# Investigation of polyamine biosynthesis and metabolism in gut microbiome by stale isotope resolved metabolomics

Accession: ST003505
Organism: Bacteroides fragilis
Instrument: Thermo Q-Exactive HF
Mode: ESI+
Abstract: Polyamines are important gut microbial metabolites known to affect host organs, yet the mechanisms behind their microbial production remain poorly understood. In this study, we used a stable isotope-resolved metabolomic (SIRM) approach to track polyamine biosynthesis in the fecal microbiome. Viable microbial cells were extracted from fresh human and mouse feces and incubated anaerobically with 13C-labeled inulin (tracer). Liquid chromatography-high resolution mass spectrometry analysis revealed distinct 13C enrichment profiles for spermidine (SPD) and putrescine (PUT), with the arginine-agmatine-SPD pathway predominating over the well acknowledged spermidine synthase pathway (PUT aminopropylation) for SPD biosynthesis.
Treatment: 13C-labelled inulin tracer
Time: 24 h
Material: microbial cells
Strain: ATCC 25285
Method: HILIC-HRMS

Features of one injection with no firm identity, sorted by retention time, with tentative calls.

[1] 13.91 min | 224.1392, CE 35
58.0660 165 C3H8N+
60.0816 87 C3H10N+
79.0549 178 C6H7+
84.0814 999 C5H10N+
85.0845 49
91.0547 46 C7H7+
93.0705 648 C7H9+
119.0496 55 C8H7O+
121.0652 432 C8H9O+
130.0865 482 C6H12NO2+
149.0235 71
165.0549 956
166.0585 48
179.1179 70 C10H15N2O+
205.9026 46
ID: Best ion formula, uncertain: C11H18N3O2+. This ion alone may not settle the call. Confidence 0.70. The spectrum may be mixed.

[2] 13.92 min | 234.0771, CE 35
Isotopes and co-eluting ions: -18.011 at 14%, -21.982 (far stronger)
57.0614 72
57.0783 75
66.9246 147
75.9189 83
75.9401 97
84.0814 142 C5H10N+
107.0953 77
112.0734 198 C4H11NNaO+
128.0710 112 C6H10NO2+
139.1310 74
140.8433 74
144.9931 999 C3H6NaO3S+
206.1197 129
234.0774 833 C7H17NNaO4S+ (precursor)
ID: Likely formula C7H17NO4S ([M+Na]+, ion C7H17NNaO4S+). Likely class: Organic sulfonic acids and derivatives. This scan alone may not settle the call. Confidence 0.84.
Structure candidates for C7H17NO4S [M+Na]+, most likely first: C[N+](C)(CCO)CCCS(=O)(=O)[O-]: 0.43 | none of these: 0.57

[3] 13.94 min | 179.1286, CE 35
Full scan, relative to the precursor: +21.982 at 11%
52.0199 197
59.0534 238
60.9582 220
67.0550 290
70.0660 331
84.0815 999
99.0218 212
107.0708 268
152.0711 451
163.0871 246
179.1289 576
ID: Small ions: 107.0708 C4H11O3+, 84.0815 C5H10N+. Possible markers: 84.0815 (lysine or pipecolate immonium).

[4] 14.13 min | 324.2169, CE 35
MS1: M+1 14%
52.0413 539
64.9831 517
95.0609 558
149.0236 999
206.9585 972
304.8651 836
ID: Best ion formula, uncertain: C18H30NO4+. This scan alone may not settle the call. Much of the strong signal is not assigned to this ion.

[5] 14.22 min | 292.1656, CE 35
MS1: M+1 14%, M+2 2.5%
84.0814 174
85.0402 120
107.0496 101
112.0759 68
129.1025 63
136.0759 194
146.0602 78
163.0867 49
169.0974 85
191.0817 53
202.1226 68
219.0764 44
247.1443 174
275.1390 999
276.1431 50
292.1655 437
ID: Likely formula C15H21N3O3 ([M+H]+, ion C15H22N3O3+).

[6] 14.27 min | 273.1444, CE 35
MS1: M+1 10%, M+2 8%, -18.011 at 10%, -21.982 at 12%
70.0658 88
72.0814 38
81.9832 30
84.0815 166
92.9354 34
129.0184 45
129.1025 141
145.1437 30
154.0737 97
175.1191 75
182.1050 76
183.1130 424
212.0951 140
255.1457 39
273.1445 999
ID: Neutral losses: C8H13NO5 to 70.0658. Ranked ion formulas (unconfirmed): C12H21N2O5+, score 0.77. The first would be C12H20N2O5 as [M+H]+. Assuming C12H21N2O5+: assigned ions: 183.1130 C9H15N2O2+, 129.1025 C6H13N2O+, 129.0184 C5H5O4+, 84.0815 C5H10N+, 72.0814 C4H10N+, 70.0658 C4H8N+.

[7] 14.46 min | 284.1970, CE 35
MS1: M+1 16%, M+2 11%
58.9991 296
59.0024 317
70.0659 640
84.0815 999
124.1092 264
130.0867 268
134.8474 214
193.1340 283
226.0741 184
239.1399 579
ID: Neutral losses: C2H7N to 239.1399, C3H9NO2 to 193.1340. Ranked ion formulas (unconfirmed): C14H26N3O3+, score 0.76. The first would be C14H25N3O3 as [M+H]+. Assuming C14H26N3O3+: peaks explained: 239.1399 C12H19N2O3+, 193.1340 C11H17N2O+, 130.0867 C6H12NO2+, 84.0815 C5H10N+, 70.0659 C4H8N+.

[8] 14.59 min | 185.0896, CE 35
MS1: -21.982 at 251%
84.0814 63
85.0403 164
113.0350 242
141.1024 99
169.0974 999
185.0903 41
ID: Composition C6H14N2NaO3+; not identified further. This ion alone may not settle the call. Much of the strong signal is not assigned to this ion.

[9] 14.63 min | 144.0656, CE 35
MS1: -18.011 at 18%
50.9393 133
51.0478 96
60.9941 113
70.0659 170 C4H8N+
80.0503 142 C5H6N+
92.0206 97
98.0607 567 C5H8NO+
108.8897 113
110.9192 126
126.0552 999 C6H8NO2+
128.0713 169
144.0657 973 C6H10NO3+ (precursor)
ID: Likely formula C6H9NO3 ([M+H]+, ion C6H10NO3+). Confidence 0.72.

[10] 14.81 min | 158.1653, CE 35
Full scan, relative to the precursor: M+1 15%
60.9912 141
69.0280 121
69.0672 138
70.0659 675 C4H8N+
72.0816 999 C4H10N+
84.0815 620 C5H10N+
89.1080 811 C4H13N2+
98.0969 131 C6H12N+
101.0237 156
102.0919 240
106.9097 132
112.0763 239
114.0553 131
130.0371 119
130.1050 122
140.0709 791
ID: Best ion formula, uncertain: C8H20N3+. The call may need more than this one scan. Confidence 0.82.
Structure candidates for C8H19N3 [M+H]+, most likely first: NCC=CCNCCCCN (in silico): 0.14 | none of these: 0.86

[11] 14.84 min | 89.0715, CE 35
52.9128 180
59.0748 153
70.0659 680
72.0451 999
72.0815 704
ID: Likely formula C3H8N2O ([M+H]+, ion C3H9N2O+). The spectrum may be mixed.

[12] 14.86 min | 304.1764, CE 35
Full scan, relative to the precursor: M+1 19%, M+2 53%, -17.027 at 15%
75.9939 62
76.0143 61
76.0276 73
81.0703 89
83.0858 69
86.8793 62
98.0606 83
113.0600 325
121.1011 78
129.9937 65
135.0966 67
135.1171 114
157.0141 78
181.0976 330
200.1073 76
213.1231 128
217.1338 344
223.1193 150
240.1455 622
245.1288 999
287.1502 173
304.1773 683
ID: Neutral losses: NH3 to 287.1502. Small ions: 135.1171 C10H15+, 113.0600 C6H9O2+, 98.0606 C5H8NO+, 83.0858 C6H11+, 81.0703 C6H9+.

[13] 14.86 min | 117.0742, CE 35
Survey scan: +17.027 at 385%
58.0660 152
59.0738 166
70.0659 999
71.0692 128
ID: Likely Proline, O=C(O)C1CCCN1 (C5H9NO2, [M+H]+). Likely class: Carboxylic acids and derivatives. What was isolated is the M+1 isotope of that ion. Confidence 0.85.

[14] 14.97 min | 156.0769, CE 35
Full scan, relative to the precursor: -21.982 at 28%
95.0611 46 C5H7N2+
110.0718 999 C5H8N3+ histidine immonium
156.0770 236 C6H10N3O2+ (precursor)
ID: Likely histidine, NC(Cc1c[nH]cn1)C(=O)O (C6H9N3O2, [M+H]+). Likely class: Carboxylic acids and derivatives. Confidence 0.89.
Structure candidates for C6H9N3O2 [M+H]+, most likely first: histidine, NC(Cc1c[nH]cn1)C(=O)O: 0.89 | none of these: 0.11

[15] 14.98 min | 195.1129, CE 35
70.0659 47 C4H8N+
71.0737 10
72.0815 100 C4H10N+
73.0849 9
97.0766 12 C5H9N2+
98.0606 47 C5H8NO+
122.0968 8 C8H12N+
123.0114 55
125.0712 81 C6H9N2O+
135.0443 49 C8H7O2+
136.0475 8
149.0237 10
163.0392 34
166.1342 27
167.1181 190 C9H15N2O+
195.1130 999 C10H15N2O2+ (precursor)
ID: Likely formula C10H14N2O2 ([M+H]+, ion C10H15N2O2+). Confidence 0.75.
Structure candidates for C10H14N2O2 [M+H]+, most likely first: O=C1C2CCCN2C(=O)C2CCCN12: 0.45 | C=CCC1NC(=O)C2CCCN2C1=O: 0.07 | CC(C)=C1NC(=O)C2CCCN2C1=O (in silico): 0.04 | 3,6-bis(prop-2-enyl)piperazine-2,5-dione, C=CCC1NC(=O)C(CC=C)NC1=O: 0.03 | none of these: 0.41

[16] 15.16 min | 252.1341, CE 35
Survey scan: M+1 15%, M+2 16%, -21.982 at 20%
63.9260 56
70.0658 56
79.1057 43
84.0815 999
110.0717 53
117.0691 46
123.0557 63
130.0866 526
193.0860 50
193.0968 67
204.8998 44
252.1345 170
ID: Ranked ion formulas (unconfirmed): C12H18N3O3+, score 0.88. The first would be C12H17N3O3 as [M+H]+. Assuming C12H18N3O3+: fragments: 193.0860 C11H13O3+, 130.0866 C6H12NO2+, 123.0557 C6H7N2O+, 110.0717 C5H8N3+, 84.0815 C5H10N+, 70.0658 C4H8N+.

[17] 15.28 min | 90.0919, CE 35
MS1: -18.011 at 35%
55.0551 268 C4H7+
72.0381 106
72.0451 370
72.0815 999 C4H10N+
73.0655 133 C4H9O+
90.0920 412 C4H12NO+ (precursor)
ID: Likely formula C4H11NO ([M+H]+, ion C4H12NO+). Confidence 0.86.
Structure candidates for C4H11NO [M+H]+, most likely first: 4-Amino-1-butanol, NCCCCO: 0.13 | butan-2-yl(oxido)azanium, CCC(C)[NH2+][O-]: 0.06 | 1-aminobutan-2-ol, CCC(O)CN: 0.06 | Dimethylethanolamine, CN(C)CCO: 0.04 | 2-aminobutan-1-ol, CCC(N)CO: 0.03 | none of these: 0.68

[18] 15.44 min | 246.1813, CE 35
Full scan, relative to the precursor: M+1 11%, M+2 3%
58.0659 46 C3H8N+
60.0564 36
70.0659 55 C4H8N+
72.0815 154 C4H10N+
84.0814 24 C5H10N+
97.9342 23
100.0763 473 C5H10NO+
114.0666 30 C4H8N3O+
116.0710 70 C5H10NO2+
117.1028 164 C5H13N2O+
118.0866 78 C5H12NO2+
128.0710 37 C6H10NO2+
130.0977 26 C5H12N3O+
140.0711 32
158.0815 240 C7H12NO3+
158.0926 44 C6H12N3O2+
169.0977 34 C8H13N2O2+
170.0816 25
175.1192 353
229.1295 44
229.1552 112 C11H21N2O3+
246.1815 999 C11H24N3O3+ (precursor)
ID: Likely formula C11H23N3O3 ([M+H]+, ion C11H24N3O3+). Confidence 0.71.

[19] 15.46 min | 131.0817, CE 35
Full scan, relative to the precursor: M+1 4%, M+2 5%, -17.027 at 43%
56.0503 58 C3H6N+
60.0452 216 C2H6NO+
70.0658 74 C4H8N+
71.0612 45 C3H7N2+
72.0815 123 C4H10N+
82.9930 34
84.0450 99 C4H6NO+
84.0814 94
85.0848 41
86.0970 45
88.0762 58 C4H10NO+
88.1127 178
89.1161 40
101.0716 47 C4H9N2O+
131.0818 999 C5H11N2O2+ (precursor)
ID: Likely formula C5H10N2O2 ([M+H]+, ion C5H11N2O2+). Confidence 0.71.

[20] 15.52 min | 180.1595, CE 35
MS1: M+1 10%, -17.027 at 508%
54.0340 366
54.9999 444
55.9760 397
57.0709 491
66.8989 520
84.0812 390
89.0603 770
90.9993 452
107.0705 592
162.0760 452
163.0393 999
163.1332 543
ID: Best ion formula, uncertain: C8H22NO3+.

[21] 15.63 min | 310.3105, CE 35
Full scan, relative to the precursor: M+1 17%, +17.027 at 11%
57.0706 501 C4H9+
69.0707 753 C5H9+
71.0863 330 C5H11+
81.0706 370 C6H9+
83.0863 794 C6H11+
95.0860 689 C7H11+
97.1018 999 C7H13+
100.0762 336 C5H10NO+
109.1017 350 C8H13+
111.0808 328 C7H11O+
114.0918 409 C6H12NO+
121.1017 447 C9H13+
128.1071 295 C7H14NO+
135.1174 353 C10H15+
149.1334 315 C11H17+
163.1483 312 C12H19+
164.9304 975
274.1480 328
293.2837 424
304.8619 447
304.8792 438
310.3106 726 C20H40NO+ (precursor)
ID: Tentatively the lipid FA 20:1 amide (C20H39NO, [M+H]+). Confidence 0.66.

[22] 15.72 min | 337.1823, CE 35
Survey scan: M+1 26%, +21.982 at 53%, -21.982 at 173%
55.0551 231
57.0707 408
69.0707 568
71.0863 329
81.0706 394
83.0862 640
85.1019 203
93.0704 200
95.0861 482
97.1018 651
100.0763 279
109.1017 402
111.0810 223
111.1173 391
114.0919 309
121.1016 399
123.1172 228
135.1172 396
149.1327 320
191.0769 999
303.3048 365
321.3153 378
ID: Small ions: 149.1327 C11H17+, 135.1172 C10H15+, 123.1172 C9H15+, 121.1016 C9H13+, 114.0919 C6H12NO+, 111.1173 C8H15+, 111.0810 C7H11O+, 109.1017 C8H13+, 100.0763 C5H10NO+, 97.1018 C7H13+, 95.0861 C7H11+, 93.0704 C7H9+, 85.1019 C6H13+, 83.0862 C6H11+, 81.0706 C6H9+, 71.0863 C5H11+, 69.0707 C5H9+.
